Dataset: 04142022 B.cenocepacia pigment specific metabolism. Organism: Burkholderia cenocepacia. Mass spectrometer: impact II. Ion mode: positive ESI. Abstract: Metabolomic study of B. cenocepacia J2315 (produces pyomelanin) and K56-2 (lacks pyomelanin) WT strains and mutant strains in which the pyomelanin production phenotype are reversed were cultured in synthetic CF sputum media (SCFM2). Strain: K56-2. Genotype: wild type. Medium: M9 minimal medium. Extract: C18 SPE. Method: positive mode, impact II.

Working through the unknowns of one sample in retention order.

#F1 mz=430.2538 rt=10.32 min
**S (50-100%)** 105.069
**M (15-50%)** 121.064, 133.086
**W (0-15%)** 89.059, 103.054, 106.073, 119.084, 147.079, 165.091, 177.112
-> By mass alone: 105.069 C8H9+, 89.059 C4H9O2+. Tentative formulas, best first: C20H36N3O7+, score 0.17.

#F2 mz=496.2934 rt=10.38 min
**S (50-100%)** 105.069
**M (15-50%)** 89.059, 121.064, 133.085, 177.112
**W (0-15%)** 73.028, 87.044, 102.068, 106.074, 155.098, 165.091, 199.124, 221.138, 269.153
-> By mass alone: 105.069 C8H9+, 89.059 C4H9O2+, 73.028 C3H5O2+.

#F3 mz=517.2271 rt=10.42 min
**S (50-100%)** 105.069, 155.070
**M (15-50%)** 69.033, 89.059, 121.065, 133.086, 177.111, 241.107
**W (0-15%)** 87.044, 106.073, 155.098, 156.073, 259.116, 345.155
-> C24H37O12+; most likely C24H36O12 as [M+H]+. No structure assigned. Estimated probability 0.84.
Annotated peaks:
- 69.033 C4H5O+
- 87.044 C4H7O2+
- 89.059 C4H9O2+
- 105.069 C8H9+
- 121.065 C8H9O+
- 133.086 C6H13O3+
- 155.070 C8H11O3+
- 177.111 C8H17O4+
- 241.107 C12H17O5+
- 259.116 C12H19O6+
- 345.155 C16H25O8+ loss of C8H12O4
Possible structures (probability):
- CC1CC(=O)OC(C)CC(=O)OC(C)CC(=O)OC(C)CC(=O)OC(C)CC(=O)OC(C)CC(=O)O1 as [M+H]+: 45%
- CC(O)CC(=O)OC(C)CC(=O)OC(C)CC(=O)OC(C)CC(=O)OC(C)CC(=O)OC(C)CC(=O)O as [M+H-H2O]+: 8%
- CC=CC(=O)OCC(O)C(O)COC(=O)C=CC as [2M+H]+: 5%
- CCC1OC(=O)C(CC)OC(=O)C(CC)OC(=O)C(CC)OC(=O)C(CC)OC(=O)C(CC)OC1=O as [M+H]+: 3%
- not listed: 39%

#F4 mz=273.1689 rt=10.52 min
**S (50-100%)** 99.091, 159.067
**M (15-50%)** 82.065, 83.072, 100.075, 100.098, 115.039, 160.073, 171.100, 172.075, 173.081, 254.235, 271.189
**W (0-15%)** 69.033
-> By mass alone: 115.039 C5H7O3+, 99.091 C5H11N2+, 82.065 C5H8N+.

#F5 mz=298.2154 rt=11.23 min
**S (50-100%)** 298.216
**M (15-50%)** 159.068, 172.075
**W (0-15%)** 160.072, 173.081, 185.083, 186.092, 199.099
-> Tentatively CCCCCCCCC=CCc1cc(=O)c2ccccc2[nH]1 or a related isomer (C20H27NO, [M+H]+). Likely class: Quinolines and derivatives. Estimated probability 0.53.
Annotated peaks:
- 159.068 C10H9NO+•
- 172.075 C11H10NO+ loss of C9H18
- 186.092 C12H12NO+ loss of C8H16
- 298.216 precursor
Possible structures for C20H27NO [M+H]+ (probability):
- CCCCCCCCC=CCc1cc(=O)c2ccccc2[nH]1: 53%
- 2-[(E)-dec-1-enyl]-1-methylquinolin-4-one, CCCCCCCCC=Cc1cc(=O)c2ccccc2n1C: 6%
- 2-octyl-1-prop-1-enylquinolin-4-one, CC=Cn1c(CCCCCCCC)cc(=O)c2ccccc21: 4%
- not listed: 37%

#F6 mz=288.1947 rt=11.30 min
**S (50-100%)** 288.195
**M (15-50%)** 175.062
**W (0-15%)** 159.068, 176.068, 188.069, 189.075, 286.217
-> Composition C18H26NO2+; not identified further. A better scan would help confirm this. Estimated probability 0.98.
Annotated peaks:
- 159.068 C10H9NO+•
- 175.062 C10H9NO2+•
- 288.195 precursor

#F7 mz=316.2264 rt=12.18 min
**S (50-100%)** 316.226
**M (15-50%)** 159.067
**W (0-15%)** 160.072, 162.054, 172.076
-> C20H30NO2+; most likely C20H29NO2 as [M+H]+. No structure assigned. Likely class: Quinolines and derivatives. Estimated probability 0.89.
Annotated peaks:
- 159.067 C10H9NO+•
- 162.054 C9H8NO2+ loss of C11H22
- 172.076 C11H10NO+ loss of C9H20O
- 316.226 precursor
Possible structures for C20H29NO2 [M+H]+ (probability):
- O=c1cc(CCCCCCCCCCCO)[nH]c2ccccc12 (in silico): 10%
- not listed: 90%

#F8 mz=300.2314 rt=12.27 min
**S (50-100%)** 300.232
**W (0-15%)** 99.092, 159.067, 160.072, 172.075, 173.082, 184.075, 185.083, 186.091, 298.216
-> Tentatively 2-Undecyl-4(1H)-quinolinone, CCCCCCCCCCCc1cc(=O)c2ccccc2[nH]1 or a related isomer (C20H29NO, [M+H]+). Estimated probability 0.68.
Annotated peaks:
- 159.067 C10H9NO+•
- 172.075 C11H10NO+ loss of C9H20
- 186.091 C12H12NO+ loss of C8H18
- 300.232 precursor
Possible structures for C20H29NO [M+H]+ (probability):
- 2-Undecyl-4(1H)-quinolinone, CCCCCCCCCCCc1cc(=O)c2ccccc2[nH]1: 68%
- not listed: 32%

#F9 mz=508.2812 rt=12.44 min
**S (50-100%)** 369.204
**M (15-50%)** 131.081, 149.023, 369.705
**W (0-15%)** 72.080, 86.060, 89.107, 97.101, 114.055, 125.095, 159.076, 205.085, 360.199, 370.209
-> By mass alone: 159.076 C6H11N2O3+, 114.055 C5H8NO2+, 97.101 C7H13+, 89.107 C4H13N2+, 86.060 C4H8NO+, 72.080 C4H10N+.

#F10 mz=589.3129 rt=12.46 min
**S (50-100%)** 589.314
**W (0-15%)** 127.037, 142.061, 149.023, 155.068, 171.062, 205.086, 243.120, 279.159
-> By mass alone: 142.061 C5H8N3O2+. Tentative formulas, best first: C34H46NaO7+, score 0.20.

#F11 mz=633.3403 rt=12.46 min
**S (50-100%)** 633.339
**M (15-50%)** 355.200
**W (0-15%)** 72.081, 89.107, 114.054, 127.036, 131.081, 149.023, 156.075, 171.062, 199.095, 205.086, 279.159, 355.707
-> By mass alone: 114.054 C5H8NO2+, 89.107 C4H13N2+, 72.081 C4H10N+.

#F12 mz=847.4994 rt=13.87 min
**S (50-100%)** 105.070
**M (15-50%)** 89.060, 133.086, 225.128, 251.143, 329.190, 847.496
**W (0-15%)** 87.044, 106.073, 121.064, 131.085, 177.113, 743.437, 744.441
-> By mass alone: 133.086 C6H13O3+, 105.070 C8H9+, 89.060 C4H9O2+, 87.044 C4H7O2+.

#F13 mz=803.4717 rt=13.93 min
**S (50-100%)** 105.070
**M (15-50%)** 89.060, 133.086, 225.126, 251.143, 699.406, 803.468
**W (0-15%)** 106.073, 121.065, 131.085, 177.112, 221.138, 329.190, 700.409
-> By mass alone: 105.070 C8H9+, 89.060 C4H9O2+.

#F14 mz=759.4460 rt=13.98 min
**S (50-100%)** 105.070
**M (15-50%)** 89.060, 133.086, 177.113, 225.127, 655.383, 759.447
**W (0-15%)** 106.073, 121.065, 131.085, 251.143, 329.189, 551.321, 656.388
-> By mass alone: 133.086 C6H13O3+, 121.065 C8H9O+, 105.070 C8H9+, 89.060 C4H9O2+.

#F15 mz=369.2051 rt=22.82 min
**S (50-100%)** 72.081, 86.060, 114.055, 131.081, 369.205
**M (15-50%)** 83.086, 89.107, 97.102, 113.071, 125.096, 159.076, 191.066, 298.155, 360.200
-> By mass alone: 159.076 C6H11N2O3+, 114.055 C5H8NO2+, 113.071 C5H9N2O+, 97.102 C7H13+, 89.107 C4H13N2+, 86.060 C4H8NO+, 83.086 C6H11+, 72.081 C4H10N+.

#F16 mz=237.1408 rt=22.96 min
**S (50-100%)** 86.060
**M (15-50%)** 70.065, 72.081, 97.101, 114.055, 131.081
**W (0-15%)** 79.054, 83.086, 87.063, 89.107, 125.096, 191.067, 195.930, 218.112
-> By mass alone: 97.101 C7H13+, 83.086 C6H11+, 79.054 C6H7+, 72.081 C4H10N+, 70.065 C4H8N+.
